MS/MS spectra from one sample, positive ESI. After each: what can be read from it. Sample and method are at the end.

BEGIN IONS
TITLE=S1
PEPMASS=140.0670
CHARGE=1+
80.9940 5 C2H2NaO2+
82.9564 4
84.9649 9
96.0788 59 C4H11NNa+
97.0841 11
112.9565 9
125.0483 3
140.0680 100 C5H11NNaO2+ precursor
END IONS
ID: Ion formula probably C5H11NNaO2+. A better scan would help confirm this. tR 0.3 min.

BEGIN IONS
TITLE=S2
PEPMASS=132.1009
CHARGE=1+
53.0400 4 C4H5+
55.0180 3
57.0514 3
58.0646 100 C3H8N+
59.0728 70
60.0813 36 C3H10N+
61.0854 3
62.9938 3
65.0386 5 C5H5+
67.0031 3
67.0263 6
67.0387 3
73.0286 22 C3H5O2+
76.0194 6
77.0391 6
78.0336 5
80.0267 3
86.0028 9
90.0443 6
105.0702 8
106.0670 5
107.0601 2
109.0514 2
119.0357 15
132.1026 85 C6H14NO2+ precursor
END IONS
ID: Likely formula C6H13NO2 ([M+H]+, ion C6H14NO2+). tR 0.4 min.
Structure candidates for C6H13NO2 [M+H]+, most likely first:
Beta-alanine betaine, C[N+](C)(C)CCC(=O)[O-]: 53%
something else: 47%

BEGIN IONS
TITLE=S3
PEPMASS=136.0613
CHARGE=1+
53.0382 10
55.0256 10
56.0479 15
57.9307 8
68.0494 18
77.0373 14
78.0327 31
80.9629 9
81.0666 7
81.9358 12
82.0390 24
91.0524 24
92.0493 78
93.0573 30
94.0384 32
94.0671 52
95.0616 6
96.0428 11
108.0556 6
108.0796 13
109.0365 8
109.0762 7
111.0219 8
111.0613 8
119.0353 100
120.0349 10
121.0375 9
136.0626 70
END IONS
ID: Ion formula C5H6N5+; adduct and structure open. tR 0.5 min.

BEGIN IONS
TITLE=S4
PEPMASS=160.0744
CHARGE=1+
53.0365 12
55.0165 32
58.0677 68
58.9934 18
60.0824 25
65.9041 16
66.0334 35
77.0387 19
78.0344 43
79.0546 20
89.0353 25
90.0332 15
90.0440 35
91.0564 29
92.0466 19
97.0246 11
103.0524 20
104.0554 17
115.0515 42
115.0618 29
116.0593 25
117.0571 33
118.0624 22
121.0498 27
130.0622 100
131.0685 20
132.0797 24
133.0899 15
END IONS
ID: Ion formula probably C10H10NO+. Much of the strong signal is not assigned to this ion. tR 0.5 min.

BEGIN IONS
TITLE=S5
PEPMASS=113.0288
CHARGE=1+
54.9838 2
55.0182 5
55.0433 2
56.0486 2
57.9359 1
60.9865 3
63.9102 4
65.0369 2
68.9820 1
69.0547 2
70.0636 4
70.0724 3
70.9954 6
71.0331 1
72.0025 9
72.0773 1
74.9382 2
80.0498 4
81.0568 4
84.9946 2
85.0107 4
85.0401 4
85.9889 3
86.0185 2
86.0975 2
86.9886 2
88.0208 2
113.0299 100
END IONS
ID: Precursor loses HCN to 86.0185. By mass alone: 80.0498 C5H6N+. tR 0.6 min.

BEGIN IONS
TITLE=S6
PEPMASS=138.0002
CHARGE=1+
53.0008 4 C3HO+
56.0509 4
56.9792 100 C2HS+
58.9621 4
58.9752 4
66.0313 3
68.0490 5
73.0402 5
77.0398 5
78.0343 4 C5H4N+
81.9365 5
84.9784 4
85.0029 6
85.0363 3
93.0559 5
93.0675 4
94.0277 5 C5H4NO+
94.0647 5
95.0607 8
96.0670 11
96.0799 8
107.0682 5
109.0838 3
110.0045 14 C5H4NS+
110.0764 7
111.0067 4
125.9365 3
137.9973 5
END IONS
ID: Likely formula C6H3NOS ([M+H]+, ion C6H4NOS+). tR 0.7 min.

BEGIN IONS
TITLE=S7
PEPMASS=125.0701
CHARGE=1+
53.0367 19
54.9452 4
55.0155 6
55.0537 12 C4H7+
56.0487 100 C3H6N+
57.0310 10
57.0506 19
57.9324 4
58.9976 2
59.0588 5 C2H7N2+
64.0014 14
66.0461 4
68.9950 3
70.0630 47
70.9944 4
71.0533 5
72.9334 7
81.0500 4
82.0483 6
86.0035 3
96.0690 5
97.0746 82 C5H9N2+
98.0692 6
100.9658 3
101.0373 13
109.0247 6
110.0186 9
125.0685 25
END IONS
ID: Likely formula C6H8N2O ([M+H]+, ion C6H9N2O+). A better scan would help confirm this. tR 0.7 min.
Structure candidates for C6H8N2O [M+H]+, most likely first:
3,5-dimethyl-1H-pyridazin-6-one, Cc1cc(C)c(=O)[nH]n1: 22%
2,6-dimethyl-2H-pyrazin-5-one, CC1=NC(C)C=NC1=O: 5%
2-hydroxy-3,6-dimethylpyrazine, Cc1cnc(C)c(=O)[nH]1: 3%
something else: 70%

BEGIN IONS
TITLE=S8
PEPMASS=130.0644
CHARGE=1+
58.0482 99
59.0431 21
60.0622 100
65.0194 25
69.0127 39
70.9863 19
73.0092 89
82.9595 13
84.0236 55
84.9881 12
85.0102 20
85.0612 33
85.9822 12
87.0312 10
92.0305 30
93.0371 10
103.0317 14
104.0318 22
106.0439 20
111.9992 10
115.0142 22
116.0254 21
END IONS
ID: Ion formula probably C9H8N+. A better scan would help confirm this. tR 0.8 min.

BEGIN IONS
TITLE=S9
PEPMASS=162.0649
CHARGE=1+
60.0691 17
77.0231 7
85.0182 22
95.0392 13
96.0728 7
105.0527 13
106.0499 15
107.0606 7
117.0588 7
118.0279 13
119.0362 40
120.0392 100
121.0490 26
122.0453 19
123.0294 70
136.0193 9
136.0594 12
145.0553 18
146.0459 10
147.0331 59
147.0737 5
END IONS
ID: Ion formula C8H8N3O+; adduct and structure open. A better scan would help confirm this. tR 0.9 min.

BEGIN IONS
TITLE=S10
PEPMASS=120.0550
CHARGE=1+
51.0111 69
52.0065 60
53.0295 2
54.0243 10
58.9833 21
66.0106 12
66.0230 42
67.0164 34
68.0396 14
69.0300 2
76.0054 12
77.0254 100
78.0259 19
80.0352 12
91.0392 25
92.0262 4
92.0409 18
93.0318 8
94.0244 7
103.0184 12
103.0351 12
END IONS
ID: Tentatively Benzotriazole, c1ccc2n[nH]nc2c1 (C6H5N3, [M+H]+). A better scan would help confirm this. tR 0.9 min.
Structure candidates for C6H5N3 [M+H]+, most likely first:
Benzotriazole, c1ccc2n[nH]nc2c1: 62%
1H-pyrrolo[3,2-b]pyrrol-5-imine, N=C1C=c2[nH]ccc2=N1: 3%
something else: 35%

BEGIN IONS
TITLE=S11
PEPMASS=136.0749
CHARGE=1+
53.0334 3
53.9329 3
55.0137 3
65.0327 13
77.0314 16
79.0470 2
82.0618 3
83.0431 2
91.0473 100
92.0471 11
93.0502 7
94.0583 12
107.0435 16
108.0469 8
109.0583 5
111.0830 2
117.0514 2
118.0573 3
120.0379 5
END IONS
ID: Ion formula C8H10NO+; adduct and structure open. Much of the strong signal is not assigned to this ion. tR 0.9 min.

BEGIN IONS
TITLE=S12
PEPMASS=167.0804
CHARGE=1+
51.0032 6
53.0185 21
54.0125 18
54.0253 6
56.0280 18
57.0506 10
66.0140 21
67.0186 19 C4H3O+
68.0282 13
70.0419 27
77.0177 18
79.0314 9
80.0253 27
81.0328 16 C5H5O+
82.0306 9
82.0427 18
89.0140 7
92.0328 7
93.0231 19
94.0313 22
107.0347 100
108.0437 45 C6H6NO+
112.0295 7
113.0131 7
114.0096 9
121.0503 70
122.0551 47
140.0217 7
END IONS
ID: Ion formula probably C8H11N2O2+. tR 1.0 min.

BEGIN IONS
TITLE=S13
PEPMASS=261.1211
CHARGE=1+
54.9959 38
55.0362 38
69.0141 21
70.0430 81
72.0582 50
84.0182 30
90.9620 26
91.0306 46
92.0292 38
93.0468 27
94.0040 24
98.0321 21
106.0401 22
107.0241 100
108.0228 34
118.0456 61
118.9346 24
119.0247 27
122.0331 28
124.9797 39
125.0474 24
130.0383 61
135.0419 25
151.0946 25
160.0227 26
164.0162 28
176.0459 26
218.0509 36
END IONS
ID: Ion formula C14H17N2O3+; adduct and structure open. A better scan would help confirm this. Much of the strong signal is not assigned to this ion. tR 1.0 min.

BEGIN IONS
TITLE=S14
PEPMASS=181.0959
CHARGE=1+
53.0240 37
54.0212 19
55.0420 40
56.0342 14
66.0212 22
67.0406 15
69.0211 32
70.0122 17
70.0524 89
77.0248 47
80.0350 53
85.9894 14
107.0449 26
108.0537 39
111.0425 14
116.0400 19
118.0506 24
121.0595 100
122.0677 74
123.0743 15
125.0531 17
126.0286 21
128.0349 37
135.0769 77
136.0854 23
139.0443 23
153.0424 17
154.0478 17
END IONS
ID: Ion formula C9H13N2O2+; adduct and structure open. A better scan would help confirm this. Much of the strong signal is not assigned to this ion. tR 1.1 min.

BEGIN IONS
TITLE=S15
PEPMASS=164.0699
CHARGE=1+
53.0367 6
55.0506 5
65.0373 20 C5H5+
66.0400 5
67.0416 9
67.0513 6
77.0367 24
78.0377 15
79.0530 10 C6H7+
80.0452 13
91.0535 19 C7H7+
92.0469 9
95.0353 100
96.0402 20
103.0508 17
106.0659 6 C7H8N+
108.0463 6
111.0271 6
114.0328 5
117.0545 10
118.0616 5
119.0698 6
120.0425 47 C7H6NO+
120.0795 8 C8H10N+
121.0469 11
122.0578 7
122.0803 5
134.0550 5
END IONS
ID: Likely formula C9H9NO2 ([M+H]+, ion C9H10NO2+). tR 1.1 min.

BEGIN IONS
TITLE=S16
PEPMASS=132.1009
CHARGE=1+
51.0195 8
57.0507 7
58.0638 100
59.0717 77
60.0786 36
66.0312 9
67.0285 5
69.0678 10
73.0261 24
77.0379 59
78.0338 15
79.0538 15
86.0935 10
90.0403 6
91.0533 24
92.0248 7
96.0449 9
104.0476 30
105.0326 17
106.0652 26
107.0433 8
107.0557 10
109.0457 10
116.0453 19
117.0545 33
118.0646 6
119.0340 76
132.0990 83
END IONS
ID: By mass alone: 58.0638 C3H8N+. tR 1.1 min.

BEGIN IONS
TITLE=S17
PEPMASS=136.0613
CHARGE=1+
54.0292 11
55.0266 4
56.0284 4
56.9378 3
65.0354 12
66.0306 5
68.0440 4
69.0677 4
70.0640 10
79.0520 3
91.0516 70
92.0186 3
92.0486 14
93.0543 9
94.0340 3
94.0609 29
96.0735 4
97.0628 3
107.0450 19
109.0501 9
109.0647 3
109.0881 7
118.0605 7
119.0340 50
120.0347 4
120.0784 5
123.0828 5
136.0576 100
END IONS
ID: Precursor loses NH3 to 119.0340, HCN to 109.0501. By mass alone: 93.0543 C3H9O3+, 70.0640 C4H8N+. tR 1.2 min.

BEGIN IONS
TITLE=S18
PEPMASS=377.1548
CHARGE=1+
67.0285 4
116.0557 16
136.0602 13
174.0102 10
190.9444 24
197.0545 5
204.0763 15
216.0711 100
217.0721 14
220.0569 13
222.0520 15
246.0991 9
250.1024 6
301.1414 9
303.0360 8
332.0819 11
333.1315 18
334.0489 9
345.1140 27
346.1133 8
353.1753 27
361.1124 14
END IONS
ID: Tentative formulas, best first: C15H25N2O9+ (score 0.13, explains 65%). tR 1.2 min.

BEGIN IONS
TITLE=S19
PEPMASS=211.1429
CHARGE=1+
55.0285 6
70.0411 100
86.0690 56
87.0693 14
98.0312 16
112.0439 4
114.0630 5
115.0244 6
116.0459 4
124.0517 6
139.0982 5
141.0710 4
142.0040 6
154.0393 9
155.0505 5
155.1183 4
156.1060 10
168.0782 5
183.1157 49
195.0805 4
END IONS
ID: Ion formula probably C11H19N2O2+. tR 1.2 min.

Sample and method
Species: Antarctic bacteria
Instrument: Agilent QTOF
Study: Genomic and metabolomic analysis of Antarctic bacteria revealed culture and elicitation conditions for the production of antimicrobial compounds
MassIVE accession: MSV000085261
